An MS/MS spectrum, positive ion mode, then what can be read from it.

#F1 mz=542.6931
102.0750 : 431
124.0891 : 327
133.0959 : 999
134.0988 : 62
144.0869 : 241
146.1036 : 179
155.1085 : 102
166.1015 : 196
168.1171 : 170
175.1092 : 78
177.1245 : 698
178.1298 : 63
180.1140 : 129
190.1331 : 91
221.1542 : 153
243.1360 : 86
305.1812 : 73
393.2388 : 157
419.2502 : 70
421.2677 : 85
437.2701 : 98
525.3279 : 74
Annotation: Low-mass fragments fit 155.1085 C9H15O2+, 133.0959 C5H13N2O2+. Retention time: 5.7 min.

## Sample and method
Organism: Homo sapiens
Instrument: maXis
Study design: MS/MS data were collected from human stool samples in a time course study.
Method: maXis instrument, MS/MS
Material: stool
Data set: Human Stool Study from Human Stool
